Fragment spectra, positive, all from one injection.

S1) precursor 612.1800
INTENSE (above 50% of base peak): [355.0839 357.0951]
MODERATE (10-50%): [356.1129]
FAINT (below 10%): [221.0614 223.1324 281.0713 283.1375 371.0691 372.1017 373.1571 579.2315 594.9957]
Likely siloxane background ion. A better scan would help confirm this. It comes off at 1220 s.

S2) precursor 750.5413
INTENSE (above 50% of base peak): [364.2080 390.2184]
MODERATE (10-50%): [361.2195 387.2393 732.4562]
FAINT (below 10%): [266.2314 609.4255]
Tentative composition C43H77NO7P+. A better scan would help confirm this. It comes off at 1218 s.
Peak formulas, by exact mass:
390.2184 C22H33NO3P+

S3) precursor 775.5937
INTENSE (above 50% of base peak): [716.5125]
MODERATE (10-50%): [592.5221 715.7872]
Tentative composition C42H84N2O8P+. A better scan would help confirm this. It comes off at 1170 s.

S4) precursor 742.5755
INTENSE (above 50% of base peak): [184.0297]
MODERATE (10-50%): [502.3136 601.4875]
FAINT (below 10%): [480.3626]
Tentative composition C42H81NO7P+. A better scan would help confirm this. It comes off at 1198 s.

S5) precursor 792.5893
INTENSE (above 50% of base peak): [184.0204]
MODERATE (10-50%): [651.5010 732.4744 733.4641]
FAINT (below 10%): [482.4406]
Tentative composition C46H83NO7P+. A better scan would help confirm this. Much of the strong signal is not assigned to this ion. It comes off at 1171 s.

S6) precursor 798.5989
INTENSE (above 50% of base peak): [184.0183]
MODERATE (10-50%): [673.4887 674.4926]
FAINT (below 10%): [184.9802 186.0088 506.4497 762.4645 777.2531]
Tentative composition C45H85NO8P+. A better scan would help confirm this. Much of the strong signal is not assigned to this ion. It comes off at 1214 s.

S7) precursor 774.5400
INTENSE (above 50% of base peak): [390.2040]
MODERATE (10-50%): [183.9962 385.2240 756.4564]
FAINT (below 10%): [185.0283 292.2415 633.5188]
Composition C45H77NO7P+; not identified further. Likely class: Glycerophospholipids. A better scan would help confirm this. It comes off at 1191 s.
Peak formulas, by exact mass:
385.2240 C23H31NO4+•
390.2040 C18H33NO6P+

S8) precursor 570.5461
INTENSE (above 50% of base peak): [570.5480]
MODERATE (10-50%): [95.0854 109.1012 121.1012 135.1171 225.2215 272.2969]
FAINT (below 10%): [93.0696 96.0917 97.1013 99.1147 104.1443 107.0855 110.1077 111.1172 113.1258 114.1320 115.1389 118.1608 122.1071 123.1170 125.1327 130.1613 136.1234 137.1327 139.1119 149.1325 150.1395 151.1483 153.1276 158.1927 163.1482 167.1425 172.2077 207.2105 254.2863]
Tentative composition C35H72NO4+. A better scan would help confirm this. It comes off at 1195 s.
Peak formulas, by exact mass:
93.0696 C7H9+
95.0854 C7H11+
97.1013 C7H13+
107.0855 C8H11+
109.1012 C8H13+
111.1172 C8H15+
121.1012 C9H13+
123.1170 C9H15+
125.1327 C9H17+
135.1171 C10H15+
137.1327 C10H17+
149.1325 C11H17+
151.1483 C11H19+
153.1276 C10H17O+
163.1482 C12H19+
207.2105 C15H27+
225.2215 C15H29O+
570.5480 C35H72NO4+ (precursor)

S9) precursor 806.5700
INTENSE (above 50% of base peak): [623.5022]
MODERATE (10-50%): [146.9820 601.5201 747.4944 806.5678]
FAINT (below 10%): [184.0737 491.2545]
Probably PC 36:3, C44H82NO8P, as [M+Na]+. It comes off at 1177 s.
Peak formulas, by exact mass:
146.9820 C2H5NaO4P+
601.5201 C39H69O4+
747.4944 C41H73NaO8P+ (loss of C3H9N)
806.5678 C44H82NNaO8P+ (precursor)

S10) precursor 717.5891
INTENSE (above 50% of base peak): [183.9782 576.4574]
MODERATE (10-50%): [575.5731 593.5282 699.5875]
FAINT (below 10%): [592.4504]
Tentative composition C40H82N2O6P+. A better scan would help confirm this. It comes off at 1173 s.

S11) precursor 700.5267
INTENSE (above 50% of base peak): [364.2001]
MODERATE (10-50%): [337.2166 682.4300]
Tentatively the lipid PE 34:1 (C39H76NO8P, [M+H-H2O]+). It comes off at 1232 s.
Peak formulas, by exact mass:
337.2166 C23H29O2+

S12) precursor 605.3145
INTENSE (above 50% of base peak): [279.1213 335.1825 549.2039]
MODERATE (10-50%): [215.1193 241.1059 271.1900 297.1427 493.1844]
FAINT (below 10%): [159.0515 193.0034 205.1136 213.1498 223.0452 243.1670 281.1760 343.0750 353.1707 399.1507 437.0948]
Composition C33H51O6P2+; not identified further. A better scan would help confirm this. It comes off at 1206 s.

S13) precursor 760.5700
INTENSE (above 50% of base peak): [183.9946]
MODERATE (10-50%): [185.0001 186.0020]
Tentative composition C45H78NO8+. A better scan would help confirm this. Much of the strong signal is not assigned to this ion. It comes off at 1165 s.

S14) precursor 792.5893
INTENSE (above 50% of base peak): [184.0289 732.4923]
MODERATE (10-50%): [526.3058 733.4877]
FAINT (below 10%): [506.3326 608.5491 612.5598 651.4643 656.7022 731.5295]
Tentative composition C46H83NO7P+. A better scan would help confirm this. Much of the strong signal is not assigned to this ion. It comes off at 1199 s.

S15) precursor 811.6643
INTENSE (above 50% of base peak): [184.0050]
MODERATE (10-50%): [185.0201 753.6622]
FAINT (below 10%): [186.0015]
Tentative composition C47H92N2O6P+. A better scan would help confirm this. It comes off at 1167 s.

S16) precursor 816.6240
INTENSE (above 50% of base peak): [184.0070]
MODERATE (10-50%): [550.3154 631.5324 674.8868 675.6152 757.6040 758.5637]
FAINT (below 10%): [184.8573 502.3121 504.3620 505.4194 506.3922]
Tentative composition C44H87N3O8P+. This ion alone may not settle the call. It comes off at 1161 s.
Peak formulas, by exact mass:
631.5324 C43H69NO2+•

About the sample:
Sample origin: Homo sapiens
MS platform: LTQ Velos ETD
Material: blood plasma
Clinical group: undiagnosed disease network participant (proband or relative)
Method: LC-MS/MS lipidomics, positive mode
Study: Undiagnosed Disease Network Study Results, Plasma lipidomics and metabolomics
